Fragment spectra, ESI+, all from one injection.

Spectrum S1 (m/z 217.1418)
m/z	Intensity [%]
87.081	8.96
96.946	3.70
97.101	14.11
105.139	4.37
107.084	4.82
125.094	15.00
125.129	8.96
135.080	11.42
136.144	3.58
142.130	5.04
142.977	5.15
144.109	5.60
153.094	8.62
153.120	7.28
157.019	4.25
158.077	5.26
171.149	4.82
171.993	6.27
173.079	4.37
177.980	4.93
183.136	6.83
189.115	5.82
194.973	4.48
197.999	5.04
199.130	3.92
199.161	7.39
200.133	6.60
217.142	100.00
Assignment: Composition C11H21O4+; not identified further. This scan alone may not settle the call. Observed at 264 s.

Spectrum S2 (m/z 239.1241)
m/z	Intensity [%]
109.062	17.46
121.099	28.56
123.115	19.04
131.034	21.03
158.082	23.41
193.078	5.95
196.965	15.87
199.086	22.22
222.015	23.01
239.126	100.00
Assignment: Composition C11H20NaO4+; not identified further. This ion alone may not settle the call. Observed at 264 s.

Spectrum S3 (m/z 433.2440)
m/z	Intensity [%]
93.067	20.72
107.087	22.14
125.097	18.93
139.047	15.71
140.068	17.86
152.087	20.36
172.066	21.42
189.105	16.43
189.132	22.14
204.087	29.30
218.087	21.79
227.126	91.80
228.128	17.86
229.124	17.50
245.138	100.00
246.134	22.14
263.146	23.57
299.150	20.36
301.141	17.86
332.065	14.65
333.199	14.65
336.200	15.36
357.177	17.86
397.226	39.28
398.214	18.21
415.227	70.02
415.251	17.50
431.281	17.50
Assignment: Composition C21H37O9+; not identified further. This scan alone may not settle the call. Some main peaks are unassigned, so the spectrum may be mixed. Observed at 264 s.

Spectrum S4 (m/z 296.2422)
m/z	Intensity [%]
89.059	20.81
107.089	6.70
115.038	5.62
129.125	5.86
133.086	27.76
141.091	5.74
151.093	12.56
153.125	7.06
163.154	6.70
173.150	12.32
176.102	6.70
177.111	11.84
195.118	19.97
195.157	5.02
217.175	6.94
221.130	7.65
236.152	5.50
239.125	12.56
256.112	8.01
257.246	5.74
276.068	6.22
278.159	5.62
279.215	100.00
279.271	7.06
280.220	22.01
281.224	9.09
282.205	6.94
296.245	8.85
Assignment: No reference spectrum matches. No confident formula. Neutral losses: NH3 to 279.215. By mass alone: 163.154 C6H19N4O+, 89.059 C4H9O2+. Observed at 265 s.

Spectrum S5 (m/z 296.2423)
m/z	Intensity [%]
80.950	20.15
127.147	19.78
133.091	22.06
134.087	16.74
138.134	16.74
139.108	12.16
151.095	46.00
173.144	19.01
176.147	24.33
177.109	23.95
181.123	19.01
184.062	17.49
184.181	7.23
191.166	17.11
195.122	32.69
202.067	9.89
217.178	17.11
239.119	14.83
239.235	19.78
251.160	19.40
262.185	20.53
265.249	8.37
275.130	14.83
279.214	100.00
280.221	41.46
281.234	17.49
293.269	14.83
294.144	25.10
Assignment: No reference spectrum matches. No confident formula. Neutral losses: NH3 to 279.214. Observed at 267 s.

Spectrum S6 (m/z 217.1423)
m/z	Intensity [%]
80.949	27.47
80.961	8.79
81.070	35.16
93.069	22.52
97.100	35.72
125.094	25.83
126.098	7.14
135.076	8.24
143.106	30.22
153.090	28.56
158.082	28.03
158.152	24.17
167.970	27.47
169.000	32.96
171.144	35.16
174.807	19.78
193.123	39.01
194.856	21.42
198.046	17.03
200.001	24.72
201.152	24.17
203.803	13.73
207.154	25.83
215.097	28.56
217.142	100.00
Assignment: Composition C11H21O4+; not identified further. This scan alone may not settle the call. Some main peaks are unassigned, so the spectrum may be mixed. Observed at 268 s.

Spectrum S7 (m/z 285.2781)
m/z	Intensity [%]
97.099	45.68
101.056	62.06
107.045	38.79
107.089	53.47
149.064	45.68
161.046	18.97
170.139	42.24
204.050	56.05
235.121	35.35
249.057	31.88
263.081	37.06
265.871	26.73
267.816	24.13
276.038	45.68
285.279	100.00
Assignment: Ion formula probably C18H37O2+. This scan alone may not settle the call. Some main peaks are unassigned, so the spectrum may be mixed. Observed at 270 s.

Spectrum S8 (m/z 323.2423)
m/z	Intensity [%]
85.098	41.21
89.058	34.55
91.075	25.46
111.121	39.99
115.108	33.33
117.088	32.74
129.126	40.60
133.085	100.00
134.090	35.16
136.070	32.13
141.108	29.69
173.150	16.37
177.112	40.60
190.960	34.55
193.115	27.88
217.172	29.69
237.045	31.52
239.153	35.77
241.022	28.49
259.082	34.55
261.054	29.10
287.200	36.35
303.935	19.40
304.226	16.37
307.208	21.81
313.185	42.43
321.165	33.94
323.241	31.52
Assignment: Ion formula probably C16H35O6+. This scan alone may not settle the call. Some main peaks are unassigned, so the spectrum may be mixed. Observed at 271 s.

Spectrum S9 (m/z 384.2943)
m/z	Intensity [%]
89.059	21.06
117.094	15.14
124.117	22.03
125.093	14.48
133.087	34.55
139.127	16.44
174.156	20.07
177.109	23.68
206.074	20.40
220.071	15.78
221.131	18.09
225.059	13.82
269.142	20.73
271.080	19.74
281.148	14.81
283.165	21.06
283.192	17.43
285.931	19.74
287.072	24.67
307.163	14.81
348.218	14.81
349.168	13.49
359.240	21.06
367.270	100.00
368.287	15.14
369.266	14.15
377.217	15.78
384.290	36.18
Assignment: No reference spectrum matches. No confident formula. By mass alone: 89.059 C4H9O2+. Observed at 271 s.

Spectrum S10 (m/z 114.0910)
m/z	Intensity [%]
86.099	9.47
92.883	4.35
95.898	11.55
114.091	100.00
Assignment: Ion formula probably C6H12NO+. Observed at 274 s.

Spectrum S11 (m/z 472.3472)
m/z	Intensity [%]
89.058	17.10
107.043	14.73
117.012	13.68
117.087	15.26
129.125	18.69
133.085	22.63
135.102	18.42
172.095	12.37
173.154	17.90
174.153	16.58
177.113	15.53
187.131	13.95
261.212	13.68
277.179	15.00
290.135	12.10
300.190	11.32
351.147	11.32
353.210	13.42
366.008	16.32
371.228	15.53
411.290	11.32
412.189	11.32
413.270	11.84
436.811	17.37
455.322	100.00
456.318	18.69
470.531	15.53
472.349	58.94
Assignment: Ion formula probably C22H50NO9+. This spectrum alone may not be enough to confirm it. Observed at 277 s.

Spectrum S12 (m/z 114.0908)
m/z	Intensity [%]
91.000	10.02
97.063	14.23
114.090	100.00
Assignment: Composition C6H12NO+; not identified further. This scan alone may not settle the call. Estimated probability 0.96. Observed at 278 s.

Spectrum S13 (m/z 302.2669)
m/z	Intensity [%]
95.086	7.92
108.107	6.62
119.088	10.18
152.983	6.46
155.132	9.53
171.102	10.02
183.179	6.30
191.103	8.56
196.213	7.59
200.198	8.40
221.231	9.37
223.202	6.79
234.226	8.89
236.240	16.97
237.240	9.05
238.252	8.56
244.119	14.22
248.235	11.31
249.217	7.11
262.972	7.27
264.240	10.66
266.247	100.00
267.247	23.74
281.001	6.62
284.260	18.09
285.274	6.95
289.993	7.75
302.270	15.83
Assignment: Ion formula probably C17H36NO3+. This scan alone may not settle the call. Estimated probability 0.88. Observed at 278 s.
Ranked candidates for C17H35NO3 [M+H]+: 2-dodecyl-5-(hydroxymethyl)pyrrolidine-3,4-diol, CCCCCCCCCCCCC1NC(CO)C(O)C1O, p=0.06; 2-(hydroxymethyl)-6-undecylpiperidine-3,4-diol, CCCCCCCCCCCC1CC(O)C(O)C(CO)N1, p=0.05; 14-(2-hydroxypropylamino)tetradecanoic acid, CC(O)CNCCCCCCCCCCCCCC(=O)O, p=0.04; none of these, p=0.85

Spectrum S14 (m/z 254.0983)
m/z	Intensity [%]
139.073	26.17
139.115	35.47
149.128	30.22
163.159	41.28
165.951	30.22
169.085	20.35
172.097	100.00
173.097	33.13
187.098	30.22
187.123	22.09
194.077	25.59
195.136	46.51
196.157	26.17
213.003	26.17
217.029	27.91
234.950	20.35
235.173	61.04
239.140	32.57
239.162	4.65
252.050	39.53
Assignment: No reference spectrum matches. No confident formula. Neutral losses: C2H4O2 to 194.077. By mass alone: 149.128 C6H17N2O2+. Observed at 278 s.

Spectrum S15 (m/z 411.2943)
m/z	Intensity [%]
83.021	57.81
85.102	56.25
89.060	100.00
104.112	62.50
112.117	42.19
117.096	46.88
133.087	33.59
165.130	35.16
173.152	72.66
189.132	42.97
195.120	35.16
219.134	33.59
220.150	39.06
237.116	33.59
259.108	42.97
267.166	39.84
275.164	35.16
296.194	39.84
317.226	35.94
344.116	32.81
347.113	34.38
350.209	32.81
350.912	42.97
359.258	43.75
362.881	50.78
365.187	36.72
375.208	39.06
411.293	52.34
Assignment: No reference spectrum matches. No confident formula. By mass alone: 89.060 C4H9O2+, 85.102 C6H13+. Observed at 278 s.

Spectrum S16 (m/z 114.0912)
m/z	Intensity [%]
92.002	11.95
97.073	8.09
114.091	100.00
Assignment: Composition C6H12NO+; not identified further. This scan alone may not settle the call. Observed at 280 s.

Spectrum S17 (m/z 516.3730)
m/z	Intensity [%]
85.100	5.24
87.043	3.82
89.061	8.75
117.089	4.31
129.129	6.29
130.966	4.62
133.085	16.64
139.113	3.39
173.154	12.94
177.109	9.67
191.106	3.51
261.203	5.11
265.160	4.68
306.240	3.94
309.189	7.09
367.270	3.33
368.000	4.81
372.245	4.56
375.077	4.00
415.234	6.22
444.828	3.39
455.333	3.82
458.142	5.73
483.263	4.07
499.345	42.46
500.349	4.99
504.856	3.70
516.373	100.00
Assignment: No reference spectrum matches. No confident formula. Neutral losses: NH3 to 499.345. By mass alone: 129.129 C8H17O+, 89.061 C4H9O2+, 85.100 C6H13+. Observed at 281 s.

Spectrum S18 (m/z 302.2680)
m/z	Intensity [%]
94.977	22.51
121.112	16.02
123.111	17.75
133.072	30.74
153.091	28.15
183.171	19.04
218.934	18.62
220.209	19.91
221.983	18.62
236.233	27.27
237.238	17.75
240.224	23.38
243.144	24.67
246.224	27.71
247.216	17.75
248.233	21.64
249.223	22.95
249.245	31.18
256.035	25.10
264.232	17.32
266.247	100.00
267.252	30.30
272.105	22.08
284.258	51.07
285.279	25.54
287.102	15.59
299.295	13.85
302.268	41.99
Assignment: Ion formula probably C17H36NO3+. Observed at 281 s.

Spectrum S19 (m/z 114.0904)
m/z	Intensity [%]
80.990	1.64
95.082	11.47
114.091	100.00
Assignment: Ion formula probably C6H12NO+. Possibly formed in the source. Observed at 281 s.

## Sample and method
Organism: Homo sapiens
Mass spectrometer: maXis
Study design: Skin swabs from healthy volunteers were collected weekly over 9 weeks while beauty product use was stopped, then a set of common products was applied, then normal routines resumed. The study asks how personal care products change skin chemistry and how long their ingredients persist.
Material: skin swab, Foot
Time: week 0
Method: C18 positive ESI, maXis Q-TOF
Treatment: personal products before study
Clinical group: healthy
Dataset: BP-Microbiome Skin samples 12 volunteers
